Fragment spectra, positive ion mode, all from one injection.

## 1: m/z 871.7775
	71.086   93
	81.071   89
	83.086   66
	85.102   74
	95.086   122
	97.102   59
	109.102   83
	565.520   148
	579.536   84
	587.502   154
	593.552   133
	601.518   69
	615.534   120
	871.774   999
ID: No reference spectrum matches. Formula: undetermined. Small ions: 109.102 C8H13+, 97.102 C7H13+, 95.086 C7H11+, 85.102 C6H13+, 83.086 C6H11+, 81.071 C6H9+, 71.086 C5H11+. RT 23.6 min. Collision energy 27.5.

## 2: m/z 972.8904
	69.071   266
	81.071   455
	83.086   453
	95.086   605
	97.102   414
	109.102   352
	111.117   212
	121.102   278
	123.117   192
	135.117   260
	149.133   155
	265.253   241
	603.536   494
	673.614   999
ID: Best ion formula, uncertain: C62H116NO6+. RT 23.6 min. Collision energy 27.5.

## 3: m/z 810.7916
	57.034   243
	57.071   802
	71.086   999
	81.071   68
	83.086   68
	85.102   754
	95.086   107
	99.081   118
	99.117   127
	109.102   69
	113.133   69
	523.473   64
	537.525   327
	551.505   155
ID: Likely formula C51H100O5 ([M+NH4]+, ion C51H104NO5+). Likely class: Glycerolipids. RT 23.6 min. Collision energy 27.5.
Fragment ions: 57.034 C3H5O+ | 57.071 C4H9+ | 71.086 C5H11+ | 81.071 C6H9+ | 83.086 C6H11+ | 85.102 C6H13+ | 95.086 C7H11+ | 99.081 C6H11O+ | 99.117 C7H15+ | 109.102 C8H13+ | 113.133 C8H17+ | 537.525 C35H69O3+

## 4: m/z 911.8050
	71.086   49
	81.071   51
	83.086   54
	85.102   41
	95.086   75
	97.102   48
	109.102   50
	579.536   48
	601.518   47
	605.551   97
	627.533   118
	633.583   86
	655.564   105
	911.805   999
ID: Best ion formula, uncertain: C57H108NaO6+. Likely class: Glycerolipids. RT 23.6 min. Collision energy 27.5.
Fragment ions: 71.086 C5H11+ | 81.071 C6H9+ | 83.086 C6H11+ | 85.102 C6H13+ | 95.086 C7H11+ | 97.102 C7H13+ | 109.102 C8H13+ | 601.518 C37H70NaO4+ | 633.583 C39H78NaO4+ | 911.805 precursor

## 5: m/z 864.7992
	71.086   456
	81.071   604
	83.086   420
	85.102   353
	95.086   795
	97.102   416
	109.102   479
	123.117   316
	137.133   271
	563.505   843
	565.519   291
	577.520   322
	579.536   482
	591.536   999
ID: Best ion formula, uncertain: C54H106NO6+. RT 23.6 min. Collision energy 27.5.
Fragment ions: 71.086 C5H11+ | 81.071 C6H9+ | 83.086 C6H11+ | 85.102 C6H13+ | 95.086 C7H11+ | 97.102 C7H13+ | 109.102 C8H13+ | 137.133 C10H17+ | 563.505 C36H67O4+ | 591.536 C38H71O4+

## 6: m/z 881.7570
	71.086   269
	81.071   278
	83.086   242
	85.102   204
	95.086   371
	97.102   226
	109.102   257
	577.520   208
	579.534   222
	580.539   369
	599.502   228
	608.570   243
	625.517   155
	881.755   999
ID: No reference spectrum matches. Formula: undetermined. Small ions: 109.102 C8H13+, 97.102 C7H13+, 95.086 C7H11+, 85.102 C6H13+, 83.086 C6H11+, 81.071 C6H9+, 71.086 C5H11+. RT 23.7 min. Collision energy 27.5.

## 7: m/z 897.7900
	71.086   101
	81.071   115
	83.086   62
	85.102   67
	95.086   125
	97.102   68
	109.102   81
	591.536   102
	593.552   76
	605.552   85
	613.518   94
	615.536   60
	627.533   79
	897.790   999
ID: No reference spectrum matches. Formula: undetermined. Small ions: 109.102 C8H13+, 97.102 C7H13+, 95.086 C7H11+, 85.102 C6H13+, 83.086 C6H11+, 81.071 C6H9+, 71.086 C5H11+. RT 23.7 min. Collision energy 27.5.

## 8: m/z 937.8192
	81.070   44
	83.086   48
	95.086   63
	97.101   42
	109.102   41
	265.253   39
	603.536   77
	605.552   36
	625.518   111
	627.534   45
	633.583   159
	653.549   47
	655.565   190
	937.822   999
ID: Likely formula C59H110O6 ([M+Na]+, ion C59H110NaO6+). RT 23.7 min. Collision energy 27.5.
Fragment ions: 81.070 C6H9+ | 83.086 C6H11+ | 95.086 C7H11+ | 97.101 C7H13+ | 109.102 C8H13+ | 265.253 C18H33O+ | 625.518 C39H70NaO4+ | 627.534 C39H72NaO4+ | 653.549 C41H74NaO4+ | 655.565 C41H76NaO4+ | 937.822 precursor

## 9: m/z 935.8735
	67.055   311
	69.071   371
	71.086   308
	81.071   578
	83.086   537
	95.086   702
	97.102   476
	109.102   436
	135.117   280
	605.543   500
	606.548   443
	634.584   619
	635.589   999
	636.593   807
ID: Best ion formula, uncertain: C58H115N2O6+. Another ion of the same compound would help confirm this. RT 23.7 min. Collision energy 27.5.
Fragment ions: 67.055 C5H7+ | 69.071 C5H9+ | 71.086 C5H11+ | 81.071 C6H9+ | 83.086 C6H11+ | 95.086 C7H11+ | 97.102 C7H13+ | 109.102 C8H13+ | 606.548 C38H72NO4+

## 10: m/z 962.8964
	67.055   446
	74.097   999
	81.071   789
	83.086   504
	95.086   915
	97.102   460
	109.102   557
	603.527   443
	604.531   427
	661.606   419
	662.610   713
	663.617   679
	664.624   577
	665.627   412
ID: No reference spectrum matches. Formula: undetermined. Small ions: 109.102 C8H13+, 97.102 C7H13+, 95.086 C7H11+, 83.086 C6H11+, 81.071 C6H9+, 74.097 C4H12N+, 67.055 C5H7+. RT 23.7 min. Collision energy 27.5.

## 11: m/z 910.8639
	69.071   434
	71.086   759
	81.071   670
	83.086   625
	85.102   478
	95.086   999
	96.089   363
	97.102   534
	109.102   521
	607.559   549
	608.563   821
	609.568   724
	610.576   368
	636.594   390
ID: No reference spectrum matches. Formula: undetermined. Small ions: 109.102 C8H13+, 97.102 C7H13+, 95.086 C7H11+, 85.102 C6H13+, 83.086 C6H11+, 81.071 C6H9+, 71.086 C5H11+, 69.071 C5H9+. RT 23.7 min. Collision energy 27.5.

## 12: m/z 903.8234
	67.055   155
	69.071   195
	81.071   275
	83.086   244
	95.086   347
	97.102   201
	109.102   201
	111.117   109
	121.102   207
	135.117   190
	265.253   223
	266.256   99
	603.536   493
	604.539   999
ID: Composition C57H108NO6+; not identified further. Likely class: Glycerolipids. What was isolated is the M+1 isotope of that ion. RT 23.8 min. Collision energy 27.5.

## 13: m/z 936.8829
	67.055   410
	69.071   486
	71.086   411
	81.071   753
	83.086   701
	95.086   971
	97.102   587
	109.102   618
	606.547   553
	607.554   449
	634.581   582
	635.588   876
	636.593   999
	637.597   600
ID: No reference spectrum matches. Formula: undetermined. Small ions: 109.102 C8H13+, 97.102 C7H13+, 95.086 C7H11+, 83.086 C6H11+, 81.071 C6H9+, 71.086 C5H11+, 69.071 C5H9+. RT 23.8 min. Collision energy 27.5.

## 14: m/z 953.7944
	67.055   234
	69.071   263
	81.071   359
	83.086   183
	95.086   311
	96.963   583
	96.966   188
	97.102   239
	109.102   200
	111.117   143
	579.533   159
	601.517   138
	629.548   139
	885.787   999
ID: Composition C59H110KO6+; not identified further. Another ion of the same compound would help confirm this. RT 23.8 min. Collision energy 27.5.
Fragment ions: 67.055 C5H7+ | 69.071 C5H9+ | 81.071 C6H9+ | 83.086 C6H11+ | 95.086 C7H11+ | 97.102 C7H13+ | 109.102 C8H13+ | 111.117 C8H15+

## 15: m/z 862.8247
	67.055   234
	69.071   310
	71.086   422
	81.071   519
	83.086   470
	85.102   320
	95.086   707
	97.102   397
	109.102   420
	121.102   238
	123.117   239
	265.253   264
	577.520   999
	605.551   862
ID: Best ion formula, uncertain: C55H108NO5+. RT 23.8 min. Collision energy 27.5.
Fragment ions: 67.055 C5H7+ | 69.071 C5H9+ | 71.086 C5H11+ | 81.071 C6H9+ | 83.086 C6H11+ | 85.102 C6H13+ | 95.086 C7H11+ | 97.102 C7H13+ | 109.102 C8H13+ | 265.253 C18H33O+ | 577.520 C37H69O4+ | 605.551 C39H73O4+

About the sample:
Sample origin: Homo sapiens
MS platform: Thermo Q Exactive Orbitrap
Material: adipose tissue
Extract: hexane phase (neutral lipids)
Clinical group: healthy
Sample metadata: extraction phase: HEX; sample source: Gluteal WAT; chromatography: Reversed phase; Thermo Accucore C18 (150 x 2.1mm,2.6um)
Data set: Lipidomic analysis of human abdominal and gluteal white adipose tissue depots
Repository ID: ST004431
